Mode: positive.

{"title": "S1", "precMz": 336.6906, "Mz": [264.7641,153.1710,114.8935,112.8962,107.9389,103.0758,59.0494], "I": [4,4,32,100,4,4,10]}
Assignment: Likely inorganic or metal-containing ion. It comes off at 22.6 min. Energy setting: 35.

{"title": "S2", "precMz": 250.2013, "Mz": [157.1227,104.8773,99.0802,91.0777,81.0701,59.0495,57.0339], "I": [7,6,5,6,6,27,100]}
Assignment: Best ion formula, uncertain: C12H28NO4+. It comes off at 22.7 min. Energy setting: 35.
Peaks:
157.1227 = C9H17O2+ loss of C3H11NO2
99.0802 = C6H11O+ loss of C6H17NO3
81.0701 = C6H9+ loss of C6H19NO4
59.0495 = C3H7O+ loss of C9H21NO3
57.0339 = C3H5O+ loss of C9H23NO3
Candidates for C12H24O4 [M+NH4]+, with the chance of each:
0.31 C=CCOCC(C)OCC(C)OCC(C)O
0.05 2-[2-(2-prop-2-enoxypropoxy)propoxy]propan-1-ol, C=CCOC(C)COC(C)COC(C)CO
0.64 other

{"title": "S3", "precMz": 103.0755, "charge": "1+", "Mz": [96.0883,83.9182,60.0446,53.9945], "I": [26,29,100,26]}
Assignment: C5H11O2+; most likely C5H10O2 as [M+H]+. No structure assigned. Much of the strong signal is not assigned to this ion. It comes off at 22.7 min. Energy setting: 35.

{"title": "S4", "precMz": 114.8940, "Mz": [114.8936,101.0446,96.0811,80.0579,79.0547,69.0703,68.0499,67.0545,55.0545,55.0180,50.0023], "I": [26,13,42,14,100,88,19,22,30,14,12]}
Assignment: Unassigned. It comes off at 22.7 min. Energy setting: 35.

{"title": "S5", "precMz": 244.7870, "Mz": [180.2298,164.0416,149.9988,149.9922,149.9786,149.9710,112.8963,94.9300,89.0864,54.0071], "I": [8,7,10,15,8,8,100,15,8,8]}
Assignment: Likely inorganic or metal-containing ion. It comes off at 22.7 min. Energy setting: 35.

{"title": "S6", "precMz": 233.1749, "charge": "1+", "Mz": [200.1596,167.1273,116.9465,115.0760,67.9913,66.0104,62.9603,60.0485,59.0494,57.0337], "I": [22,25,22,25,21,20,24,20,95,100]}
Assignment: C12H25O4+; most likely C12H24O4 as [M+H]+. No structure assigned. It comes off at 22.7 min. Energy setting: 35.
Peaks:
115.0760 = C6H11O2+ loss of C6H14O2
66.0104 = C4H2O+•
59.0494 = C3H7O+ loss of C9H18O3
57.0337 = C3H5O+ loss of C9H20O3

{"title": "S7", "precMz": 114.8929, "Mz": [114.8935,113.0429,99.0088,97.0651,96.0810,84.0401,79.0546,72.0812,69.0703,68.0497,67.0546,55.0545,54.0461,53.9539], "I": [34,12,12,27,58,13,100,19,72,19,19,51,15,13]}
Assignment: Not annotated. It comes off at 22.7 min. Energy setting: 35.

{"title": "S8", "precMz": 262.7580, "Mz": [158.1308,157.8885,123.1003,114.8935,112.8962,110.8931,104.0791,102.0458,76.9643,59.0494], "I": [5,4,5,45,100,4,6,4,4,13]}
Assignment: Likely inorganic or metal-containing ion. This scan alone may not settle the call. It comes off at 22.6 min. Energy setting: 35.

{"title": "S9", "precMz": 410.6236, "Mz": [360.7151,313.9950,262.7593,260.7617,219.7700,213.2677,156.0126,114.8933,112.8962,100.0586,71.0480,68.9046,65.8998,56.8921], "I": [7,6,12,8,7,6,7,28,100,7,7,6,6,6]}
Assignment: Likely inorganic or metal-containing ion. This scan alone may not settle the call. It comes off at 22.7 min. Energy setting: 35.

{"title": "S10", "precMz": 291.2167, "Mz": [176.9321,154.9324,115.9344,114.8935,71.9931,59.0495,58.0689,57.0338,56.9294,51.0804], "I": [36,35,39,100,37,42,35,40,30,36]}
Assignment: Best ion formula, uncertain: C15H31O5+. This scan alone may not settle the call. Much of the strong signal is not assigned to this ion. It comes off at 22.7 min. Energy setting: 35.

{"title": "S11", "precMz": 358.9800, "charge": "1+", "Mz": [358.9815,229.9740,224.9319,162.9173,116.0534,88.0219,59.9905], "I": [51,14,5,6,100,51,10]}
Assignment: Probably not a sample metabolite as such: aluminium adduct ion, AlC15H8O7S+. It comes off at 22.6 min. Energy setting: 35.

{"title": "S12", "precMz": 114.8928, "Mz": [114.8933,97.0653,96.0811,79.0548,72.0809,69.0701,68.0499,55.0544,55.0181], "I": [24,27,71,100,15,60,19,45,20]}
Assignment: No confident match or formula. It comes off at 22.6 min. Energy setting: 35.

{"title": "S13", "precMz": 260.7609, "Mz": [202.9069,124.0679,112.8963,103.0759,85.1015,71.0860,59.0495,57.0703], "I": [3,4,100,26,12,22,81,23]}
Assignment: No confident match or formula. The spectrum may be mixed. It comes off at 22.6 min. Energy setting: 35.

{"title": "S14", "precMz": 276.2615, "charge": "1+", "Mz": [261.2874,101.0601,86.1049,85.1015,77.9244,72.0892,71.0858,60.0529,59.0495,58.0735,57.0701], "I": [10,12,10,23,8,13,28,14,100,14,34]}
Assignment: C16H35O3+; most likely C16H34O3 as [M+H]+. No structure assigned. The selected precursor is its M+1 isotope peak. It comes off at 22.7 min. Energy setting: 35.

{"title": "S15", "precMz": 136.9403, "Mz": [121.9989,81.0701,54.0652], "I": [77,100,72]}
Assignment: Likely inorganic or metal-containing ion. This scan alone may not settle the call. It comes off at 22.6 min. Energy setting: 35.

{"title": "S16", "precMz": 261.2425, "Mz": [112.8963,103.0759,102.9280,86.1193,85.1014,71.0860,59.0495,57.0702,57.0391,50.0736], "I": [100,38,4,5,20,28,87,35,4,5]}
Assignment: C15H33O3+; most likely C15H32O3 as [M+H]+. No structure assigned. Class: Organooxygen compounds. It comes off at 22.7 min. Energy setting: 35.
Peaks:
103.0759 = C5H11O2+ loss of C10H22O
85.1014 = C6H13+ loss of C9H20O3
71.0860 = C5H11+ loss of C10H22O3
59.0495 = C3H7O+
57.0702 = C4H9+
Candidates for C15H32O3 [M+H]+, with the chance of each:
0.45 1-[2-(2-methoxyethoxy)ethoxy]decane, CCCCCCCCCCOCCOCCOC
0.55 other

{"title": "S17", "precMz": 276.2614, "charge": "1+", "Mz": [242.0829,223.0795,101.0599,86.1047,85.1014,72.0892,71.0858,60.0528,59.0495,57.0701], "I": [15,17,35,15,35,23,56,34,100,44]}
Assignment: C16H35O3+; most likely C16H34O3 as [M+H]+. No structure assigned. The selected precursor is its M+1 isotope peak. It comes off at 22.6 min. Energy setting: 35.

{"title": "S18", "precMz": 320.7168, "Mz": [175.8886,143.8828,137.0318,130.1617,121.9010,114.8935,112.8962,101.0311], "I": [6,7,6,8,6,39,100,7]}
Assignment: Likely inorganic or metal-containing ion. It comes off at 22.7 min. Energy setting: 35.

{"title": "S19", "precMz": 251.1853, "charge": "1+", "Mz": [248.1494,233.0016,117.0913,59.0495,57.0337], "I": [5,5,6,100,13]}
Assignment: Tentatively Tetrapropylene glycol, CC(O)COC(C)COC(C)COC(C)CO (C12H26O5, [M+H]+). Class: Organooxygen compounds. It comes off at 22.6 min. Energy setting: 35.
Peaks:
117.0913 = C6H13O2+ loss of C6H14O3
59.0495 = C3H7O+ loss of C9H20O4
57.0337 = C3H5O+ loss of C9H22O4
Candidates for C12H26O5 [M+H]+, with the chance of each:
0.52 Tetrapropylene glycol, CC(O)COC(C)COC(C)COC(C)CO
0.06 CC(O)COC(C)COCC(C)OCC(C)O
0.05 1-[2-[2-(2-hydroxypropoxy)propoxy]propoxy]propan-2-ol, CC(O)COCC(C)OCC(C)OCC(C)O
0.05 CC(O)COCC(C)OC(C)COCC(C)O
0.05 3-[3-[3-(3-hydroxypropoxy)propoxy]propoxy]propan-1-ol, OCCCOCCCOCCCOCCCO
0.27 other

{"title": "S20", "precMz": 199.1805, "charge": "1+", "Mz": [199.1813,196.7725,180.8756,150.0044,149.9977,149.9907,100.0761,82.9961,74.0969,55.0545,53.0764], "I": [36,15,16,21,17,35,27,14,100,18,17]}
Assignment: Best ion formula, uncertain: C11H23N2O+. It comes off at 22.6 min. Energy setting: 35.
Peaks:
199.1813 = precursor
100.0761 = C5H10NO+ loss of C6H13N
74.0969 = C4H12N+ loss of C7H11NO
55.0545 = C4H7+ loss of C7H16N2O
Candidates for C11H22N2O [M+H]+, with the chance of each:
0.46 3-cyclohexyl-1,1-diethylurea, CCN(CC)C(=O)NC1CCCCC1
0.54 other

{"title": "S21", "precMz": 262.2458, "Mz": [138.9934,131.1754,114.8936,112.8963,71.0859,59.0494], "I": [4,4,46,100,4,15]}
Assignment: The ion is C15H33O3+. The selected precursor is its M+1 isotope peak. The spectrum may be mixed. It comes off at 22.7 min. Energy setting: 35.

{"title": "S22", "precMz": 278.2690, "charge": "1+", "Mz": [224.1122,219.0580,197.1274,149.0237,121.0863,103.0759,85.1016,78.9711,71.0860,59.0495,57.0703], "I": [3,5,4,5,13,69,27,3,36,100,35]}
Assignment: Tentatively 1-[2-(2-methoxyethoxy)ethoxy]decane, CCCCCCCCCCOCCOCCOC or a related isomer (C15H32O3, [M+NH4]+). Class: Organooxygen compounds. It comes off at 22.6 min. Energy setting: 35.
Peaks:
121.0863 = C5H13O3+ loss of C10H23N
103.0759 = C5H11O2+ loss of C10H25NO
85.1016 = C6H13+ loss of C9H23NO3
71.0860 = C5H11+
59.0495 = C3H7O+
57.0703 = C4H9+
Candidates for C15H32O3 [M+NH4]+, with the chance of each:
0.52 1-[2-(2-methoxyethoxy)ethoxy]decane, CCCCCCCCCCOCCOCCOC
0.04 2-(1-decoxypropan-2-yloxy)ethanol, CCCCCCCCCCOCC(C)OCCO
0.44 other

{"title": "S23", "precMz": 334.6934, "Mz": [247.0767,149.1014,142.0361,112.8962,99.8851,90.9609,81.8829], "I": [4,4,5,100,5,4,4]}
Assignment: Likely inorganic or metal-containing ion. It comes off at 22.7 min. Energy setting: 35.

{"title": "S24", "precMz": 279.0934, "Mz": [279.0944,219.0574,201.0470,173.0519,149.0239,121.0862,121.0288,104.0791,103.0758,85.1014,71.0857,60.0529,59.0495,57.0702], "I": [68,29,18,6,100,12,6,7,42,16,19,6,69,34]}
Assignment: Best ion formula, uncertain: C18H16OP+. The spectrum may be mixed. It comes off at 22.7 min. Energy setting: 35.

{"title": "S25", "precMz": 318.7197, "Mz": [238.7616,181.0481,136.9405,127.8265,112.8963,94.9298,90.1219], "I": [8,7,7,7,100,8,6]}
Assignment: Likely inorganic or metal-containing ion. The spectrum may be mixed. It comes off at 22.7 min. Energy setting: 35.

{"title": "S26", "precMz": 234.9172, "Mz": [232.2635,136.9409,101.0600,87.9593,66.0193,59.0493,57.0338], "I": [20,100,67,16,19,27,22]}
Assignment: Losses from the precursor: H3PO4 to 136.9409. It comes off at 22.7 min. Energy setting: 35.

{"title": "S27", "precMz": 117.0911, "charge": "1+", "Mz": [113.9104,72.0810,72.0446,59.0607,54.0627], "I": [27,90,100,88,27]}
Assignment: C6H13O2+; most likely C6H12O2 as [M+H]+. No structure assigned. Much of the strong signal is not assigned to this ion. It comes off at 22.7 min. Energy setting: 35.

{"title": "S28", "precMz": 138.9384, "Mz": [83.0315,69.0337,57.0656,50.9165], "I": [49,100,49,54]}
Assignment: Best ion formula, uncertain: C4HClNaS+. This scan alone may not settle the call. Much of the strong signal is not assigned to this ion. The spectrum may be mixed. It comes off at 22.7 min. Energy setting: 35.

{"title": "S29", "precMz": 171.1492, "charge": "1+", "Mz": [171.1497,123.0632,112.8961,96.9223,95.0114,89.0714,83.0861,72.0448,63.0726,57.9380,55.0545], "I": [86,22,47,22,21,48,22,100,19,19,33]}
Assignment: Tentatively 3-Cyclohexyl-1,1-dimethylurea, CN(C)C(=O)NC1CCCCC1 (C9H18N2O, [M+H]+). It comes off at 22.7 min. Energy setting: 35.
Peaks:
171.1497 = precursor
89.0714 = C3H9N2O+ loss of C6H10
83.0861 = C6H11+ loss of C3H8N2O
72.0448 = C3H6NO+ loss of C6H13N
55.0545 = C4H7+ loss of C5H12N2O
Candidates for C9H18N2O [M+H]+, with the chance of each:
0.58 3-Cyclohexyl-1,1-dimethylurea, CN(C)C(=O)NC1CCCCC1
0.05 N,N,4,4,6-pentamethyl-5,6-dihydro-1,3-oxazin-2-amine, CC1CC(C)(C)N=C(N(C)C)O1
0.37 other

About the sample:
Species: Vibrio cholerae
Instrument: Thermo Fusion Orbitrap
Material: bacterial cells
Strain: N16961 background
Method: hilic pos
Sample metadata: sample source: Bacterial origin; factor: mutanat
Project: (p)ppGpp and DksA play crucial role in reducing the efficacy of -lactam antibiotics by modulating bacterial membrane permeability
